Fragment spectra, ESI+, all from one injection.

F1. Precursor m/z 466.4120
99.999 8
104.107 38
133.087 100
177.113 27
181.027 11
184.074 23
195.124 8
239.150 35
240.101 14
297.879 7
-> Ion formula probably C25H56NO6+. This ion alone may not settle the call. Elutes at 438 s.
Peaks:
- 239.150 C10H23O6+
- 195.124 C8H19O5+

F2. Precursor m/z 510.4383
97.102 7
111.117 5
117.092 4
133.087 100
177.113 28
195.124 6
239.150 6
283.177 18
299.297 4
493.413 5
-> Tentatively CCCCCCCCCCCCCCCOCCOCCOCCOCCOCCOCCO or a related isomer (C27H56O7, [M+NH4]+). Elutes at 440 s.
Peaks:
- 493.413 C27H57O7+ (NH3 lost)
- 283.177 C12H27O7+
- 239.150 C10H23O6+
- 195.124 C8H19O5+
- 111.117 C8H15+
- 97.102 C7H13+
Possible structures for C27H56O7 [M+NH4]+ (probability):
- CCCCCCCCCCCCCCCOCCOCCOCCOCCOCCOCCO (0.27)
- none of these (0.73)

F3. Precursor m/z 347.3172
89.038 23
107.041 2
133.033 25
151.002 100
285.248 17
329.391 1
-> Composition C20H43O4+; not identified further. A better scan would help confirm this. Elutes at 405 s.

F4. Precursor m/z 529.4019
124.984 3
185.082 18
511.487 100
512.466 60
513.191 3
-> Ion formula probably C32H53N2O4+. A better scan would help confirm this. Some main peaks are unassigned, so the spectrum may be mixed. Elutes at 462 s.

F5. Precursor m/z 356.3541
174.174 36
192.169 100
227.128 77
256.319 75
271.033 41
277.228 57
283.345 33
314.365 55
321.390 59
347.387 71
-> Ion formula probably C22H46NO2+. A better scan would help confirm this. Some main peaks are unassigned, so the spectrum may be mixed. Elutes at 449 s.

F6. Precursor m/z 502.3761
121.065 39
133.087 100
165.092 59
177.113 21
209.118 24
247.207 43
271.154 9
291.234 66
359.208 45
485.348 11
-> Tentatively CCCCCCCCCc1ccc(OCCOCCOCCOCCOCCOCCO)cc1 or a related isomer (C27H48O7, [M+NH4]+). Elutes at 451 s.
Peaks:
- 485.348 C27H49O7+ (NH3 lost)
- 359.208 C18H31O7+
- 271.154 C14H23O5+
- 247.207 C17H27O+
- 209.118 C12H17O3+
- 165.092 C10H13O2+
- 121.065 C8H9O+
Possible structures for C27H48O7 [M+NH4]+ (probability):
- CCCCCCCCCc1ccc(OCCOCCOCCOCCOCCOCCO)cc1 (0.37)
- CCCCCCC(C)(C)c1ccc(OCCOCCOCCOCCOCCOCCO)cc1 (0.29)
- CCC(C)CCC(CC)c1ccc(OCCOCCOCCOCCOCCOCCO)cc1 (0.04)
- none of these (0.30)

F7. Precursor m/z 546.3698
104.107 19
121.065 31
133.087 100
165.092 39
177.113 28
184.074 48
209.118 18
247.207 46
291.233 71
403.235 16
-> Low-mass fragments fit 133.087 C6H13O3+, 121.065 C8H9O+, 104.107 C5H14NO+. Commonly read as 133.087 (polyethylene glycol unit), 104.107 (choline), though other structures fit. No formula scored well. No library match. Elutes at 443 s.

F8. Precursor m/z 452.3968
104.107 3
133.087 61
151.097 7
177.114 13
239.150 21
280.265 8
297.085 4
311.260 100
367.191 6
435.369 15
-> Composition C24H54NO6+; not identified further. Elutes at 410 s.
Peaks:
- 435.369 C24H51O6+ (NH3 lost)
- 239.150 C10H23O6+
- 151.097 C6H15O4+

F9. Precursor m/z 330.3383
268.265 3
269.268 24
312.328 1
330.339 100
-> Composition C20H44NO2+; not identified further. A better scan would help confirm this. Elutes at 450 s.

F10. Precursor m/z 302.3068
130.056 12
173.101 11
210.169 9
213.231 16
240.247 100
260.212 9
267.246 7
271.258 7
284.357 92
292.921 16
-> Composition C18H40NO2+; not identified further. Some main peaks are unassigned, so the spectrum may be mixed. Elutes at 431 s.

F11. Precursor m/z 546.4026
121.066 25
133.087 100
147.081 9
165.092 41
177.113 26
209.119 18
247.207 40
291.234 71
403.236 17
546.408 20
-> Tentatively CCCCCCCCCc1ccc(OCCOCCOCCOCCOCCOCCOCCO)cc1 or a related isomer (C29H52O8, [M+NH4]+). Elutes at 412 s.
Peaks:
- 546.408 C29H56NO8+ (precursor)
- 291.234 C19H31O2+
- 247.207 C17H27O+
- 209.119 C12H17O3+
- 165.092 C10H13O2+
- 147.081 C10H11O+
- 121.066 C8H9O+
Possible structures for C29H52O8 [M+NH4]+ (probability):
- CCCCCCCCCc1ccc(OCCOCCOCCOCCOCCOCCOCCO)cc1 (0.21)
- CCCCCCC(C)(C)c1ccc(OCCOCCOCCOCCOCCOCCOCCO)cc1 (0.17)
- none of these (0.62)

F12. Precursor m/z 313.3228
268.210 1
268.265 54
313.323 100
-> Ion C19H41N2O+, likely [M+H]+ of C19H40N2O; structure open. A better scan would help confirm this. Elutes at 464 s.
Peaks:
- 313.323 C19H41N2O+ (precursor)
- 268.265 C17H34NO+ (C2H7N lost)
Possible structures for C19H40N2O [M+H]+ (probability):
- N-[3-(dimethylamino)propyl]tetradecanamide, CCCCCCCCCCCCCC(=O)NCCCN(C)C (0.35)
- N-[3-(dimethylamino)propyl]-2-hexyloctanamide, CCCCCCC(CCCCCC)C(=O)NCCCN(C)C (0.06)
- N-[2-(dimethylamino)ethyl]-N-methyltetradecanamide, CCCCCCCCCCCCCC(=O)N(C)CCN(C)C (0.04)
- N-[2-(dimethylamino)ethyl]pentadecanamide, CCCCCCCCCCCCCCC(=O)NCCN(C)C (0.03)
- none of these (0.52)

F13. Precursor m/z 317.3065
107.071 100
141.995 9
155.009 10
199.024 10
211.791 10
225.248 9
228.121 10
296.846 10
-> Composition C19H41O3+; not identified further. A better scan would help confirm this. Elutes at 430 s.
Peaks:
- 107.071 C4H11O3+

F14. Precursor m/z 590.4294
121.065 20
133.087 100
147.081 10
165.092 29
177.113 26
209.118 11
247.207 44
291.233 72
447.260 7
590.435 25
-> Tentatively CCCCCCCCCc1ccc(OCCOCCOCCOCCOCCOCCOCCOCCO)cc1 or a related isomer (C31H56O9, [M+NH4]+). Elutes at 405 s.
Peaks:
- 590.435 C31H60NO9+ (precursor)
- 447.260 C22H39O9+
- 291.233 C19H31O2+
- 247.207 C17H27O+
- 209.118 C12H17O3+
- 165.092 C10H13O2+
- 147.081 C10H11O+
- 121.065 C8H9O+
Possible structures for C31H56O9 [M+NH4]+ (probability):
- CCCCCCCCCc1ccc(OCCOCCOCCOCCOCCOCCOCCOCCO)cc1 (0.32)
- CCCCCCC(C)(C)c1ccc(OCCOCCOCCOCCOCCOCCOCCOCCO)cc1 (0.06)
- CCC(C)CCC(CC)c1ccc(OCCOCCOCCOCCOCCOCCOCCOCCO)cc1 (0.04)
- CCCCC(CCCC)c1ccc(OCCOCCOCCOCCOCCOCCOCCOCCO)cc1 (0.04)
- CCCCCC(C)(CC)c1ccc(OCCOCCOCCOCCOCCOCCOCCOCCO)cc1 (0.03)
- none of these (0.51)

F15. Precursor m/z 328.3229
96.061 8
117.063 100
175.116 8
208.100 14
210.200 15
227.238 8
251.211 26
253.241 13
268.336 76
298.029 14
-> Ion formula probably C20H42NO2+. A better scan would help confirm this. Some main peaks are unassigned, so the spectrum may be mixed. Elutes at 420 s.

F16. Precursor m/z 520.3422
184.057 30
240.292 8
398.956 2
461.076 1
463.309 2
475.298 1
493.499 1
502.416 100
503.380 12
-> Composition C26H51NO7P+; not identified further. A better scan would help confirm this. Some main peaks are unassigned, so the spectrum may be mixed. Elutes at 425 s.

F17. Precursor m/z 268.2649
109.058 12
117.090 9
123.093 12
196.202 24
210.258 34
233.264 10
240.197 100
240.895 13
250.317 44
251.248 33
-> Ion formula probably C17H34NO+. A better scan would help confirm this. Some main peaks are unassigned, so the spectrum may be mixed. Elutes at 434 s.

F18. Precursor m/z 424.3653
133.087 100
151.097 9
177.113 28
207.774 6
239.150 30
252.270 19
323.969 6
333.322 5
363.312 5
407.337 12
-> Tentatively Laureth-5, CCCCCCCCCCCCOCCOCCOCCOCCOCCO or a related isomer (C22H46O6, [M+NH4]+). Likely class: Organooxygen compounds. Elutes at 462 s.
Peaks:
- 363.312 C20H43O5+ (C2H7NO lost)
- 239.150 C10H23O6+
- 151.097 C6H15O4+
Possible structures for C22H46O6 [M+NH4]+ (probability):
- Laureth-5, CCCCCCCCCCCCOCCOCCOCCOCCOCCO (0.62)
- none of these (0.38)

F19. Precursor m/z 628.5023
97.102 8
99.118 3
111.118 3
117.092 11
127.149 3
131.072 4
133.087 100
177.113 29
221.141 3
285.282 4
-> Ion C32H70NO10+, likely [M+NH4]+ of C32H66O10; structure open. Likely class: Organooxygen compounds. Elutes at 408 s.
Peaks:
- 177.113 C8H17O4+
- 133.087 C6H13O3+
- 117.092 C6H13O2+
- 97.102 C7H13+
Possible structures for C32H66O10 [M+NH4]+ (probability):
- CCCCCCCCCCCCCCOCCOCCOCCOCCOCCOCCOCCOCCOCCO (0.30)
- none of these (0.70)

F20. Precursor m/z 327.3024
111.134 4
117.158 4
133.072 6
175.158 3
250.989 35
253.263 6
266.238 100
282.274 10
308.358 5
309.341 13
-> Ion formula probably C19H39N2O2+. A better scan would help confirm this. Some main peaks are unassigned, so the spectrum may be mixed. Elutes at 426 s.

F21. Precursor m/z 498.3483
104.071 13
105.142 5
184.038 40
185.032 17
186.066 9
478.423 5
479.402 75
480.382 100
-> Ion formula probably C24H51NO7P+. What was isolated is the M+2 isotope of that ion. Elutes at 462 s.

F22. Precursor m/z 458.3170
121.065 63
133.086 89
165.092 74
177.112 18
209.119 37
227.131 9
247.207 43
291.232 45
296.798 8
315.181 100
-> Low-mass fragments fit 165.092 C10H13O2+, 133.086 C6H13O3+, 121.065 C8H9O+. Commonly read as 133.086 (polyethylene glycol unit), though other structures fit. No formula scored well. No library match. Elutes at 435 s.

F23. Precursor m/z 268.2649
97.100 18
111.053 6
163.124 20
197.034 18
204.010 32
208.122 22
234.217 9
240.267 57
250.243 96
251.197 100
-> Ion formula probably C17H34NO+. A better scan would help confirm this. Some main peaks are unassigned, so the spectrum may be mixed. Elutes at 411 s.

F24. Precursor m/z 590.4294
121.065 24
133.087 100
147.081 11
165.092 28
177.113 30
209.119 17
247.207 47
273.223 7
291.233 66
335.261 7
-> Tentatively CCCCCCCCCc1ccc(OCCOCCOCCOCCOCCOCCOCCOCCO)cc1 or a related isomer (C31H56O9, [M+NH4]+). Elutes at 450 s.
Peaks:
- 291.233 C19H31O2+
- 273.223 C19H29O+
- 247.207 C17H27O+
- 209.119 C12H17O3+
- 165.092 C10H13O2+
- 147.081 C10H11O+
- 121.065 C8H9O+
Possible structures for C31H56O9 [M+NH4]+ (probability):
- CCCCCCCCCc1ccc(OCCOCCOCCOCCOCCOCCOCCOCCO)cc1 (0.29)
- CCC(C)CCC(CC)c1ccc(OCCOCCOCCOCCOCCOCCOCCOCCO)cc1 (0.04)
- CCCCCCC(C)(C)c1ccc(OCCOCCOCCOCCOCCOCCOCCOCCO)cc1 (0.04)
- CCCCC(CCCC)c1ccc(OCCOCCOCCOCCOCCOCCOCCOCCO)cc1 (0.03)
- none of these (0.60)

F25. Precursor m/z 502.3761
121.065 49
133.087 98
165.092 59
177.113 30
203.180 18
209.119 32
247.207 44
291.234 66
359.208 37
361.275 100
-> Composition C27H52NO7+; not identified further. Elutes at 413 s.
Peaks:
- 359.208 C18H31O7+
- 247.207 C17H27O+
- 209.119 C12H17O3+
- 203.180 C15H23+
- 165.092 C10H13O2+
- 121.065 C8H9O+

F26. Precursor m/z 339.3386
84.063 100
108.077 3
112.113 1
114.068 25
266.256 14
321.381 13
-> Composition C21H43N2O+; not identified further. A better scan would help confirm this. Some main peaks are unassigned, so the spectrum may be mixed. Elutes at 409 s.

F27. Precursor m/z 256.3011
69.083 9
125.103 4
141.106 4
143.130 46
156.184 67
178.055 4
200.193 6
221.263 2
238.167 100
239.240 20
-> Ion formula probably C17H38N+. A better scan would help confirm this. Some main peaks are unassigned, so the spectrum may be mixed. Elutes at 414 s.

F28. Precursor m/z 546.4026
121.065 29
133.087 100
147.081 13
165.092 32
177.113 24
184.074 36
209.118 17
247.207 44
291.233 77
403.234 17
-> Candidate ion formulas, none certain: C29H56NO8+ (score 0.86, explains 79%). Under C29H56NO8+: fragment formulas: 403.234 C20H35O8+, 291.233 C19H31O2+, 247.207 C17H27O+, 209.118 C12H17O3+, 165.092 C10H13O2+, 147.081 C10H11O+, 121.065 C8H9O+. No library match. Elutes at 452 s.

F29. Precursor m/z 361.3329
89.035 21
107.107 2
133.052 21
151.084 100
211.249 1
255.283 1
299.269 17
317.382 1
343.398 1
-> Composition C21H45O4+; not identified further. A better scan would help confirm this. Some main peaks are unassigned, so the spectrum may be mixed. Elutes at 435 s.

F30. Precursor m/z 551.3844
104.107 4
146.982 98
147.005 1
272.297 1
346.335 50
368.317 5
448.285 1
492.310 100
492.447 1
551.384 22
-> Ion formula probably C32H52N2NaO4+. This ion alone may not settle the call. Elutes at 455 s.

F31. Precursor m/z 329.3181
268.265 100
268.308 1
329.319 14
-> Composition C19H41N2O2+; not identified further. A better scan would help confirm this. Elutes at 419 s.
Peaks:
- 329.319 C19H41N2O2+ (precursor)
- 268.265 C17H34NO+ (C2H7NO lost)
Possible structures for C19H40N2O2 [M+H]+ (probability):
- N,N-dimethyl-3-(tetradecanoylamino)propan-1-amine oxide, CCCCCCCCCCCCCC(=O)NCCC[N+](C)(C)[O-] (0.30)
- N-[2-(2-hydroxyethylamino)ethyl]pentadecanamide, CCCCCCCCCCCCCCC(=O)NCCNCCO (0.03)
- none of these (0.67)

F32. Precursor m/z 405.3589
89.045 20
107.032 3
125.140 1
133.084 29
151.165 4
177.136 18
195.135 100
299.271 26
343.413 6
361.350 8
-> Composition C23H49O5+; not identified further. A better scan would help confirm this. Some main peaks are unassigned, so the spectrum may be mixed. Elutes at 440 s.

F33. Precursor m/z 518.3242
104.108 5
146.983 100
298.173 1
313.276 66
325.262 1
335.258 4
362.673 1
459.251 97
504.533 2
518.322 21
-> A weak lead: LPC 16:0, C24H50NO7P, [M+Na]+. Elutes at 448 s.
Peaks:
- 518.322 C24H50NNaO7P+ (precursor)
- 459.251 C21H41NaO7P+ (C3H9N lost)
- 335.258 C19H36NaO3+
- 313.276 C19H37O3+
- 146.983 C2H5NaO4P+
- 104.108 C5H14NO+

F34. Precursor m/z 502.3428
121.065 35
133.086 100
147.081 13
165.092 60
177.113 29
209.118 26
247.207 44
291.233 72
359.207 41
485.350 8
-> Low-mass fragments fit 165.092 C10H13O2+, 133.086 C6H13O3+, 121.065 C8H9O+. Commonly read as 133.086 (polyethylene glycol unit), though other structures fit. No formula scored well. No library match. Elutes at 442 s.

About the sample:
Source: Homo sapiens
MS platform: LTQ Orbitrap Velos
Treatment: viral protein orf10 plasmid
Time: 48 h
Strain: HEK293T
Material: cells
Project: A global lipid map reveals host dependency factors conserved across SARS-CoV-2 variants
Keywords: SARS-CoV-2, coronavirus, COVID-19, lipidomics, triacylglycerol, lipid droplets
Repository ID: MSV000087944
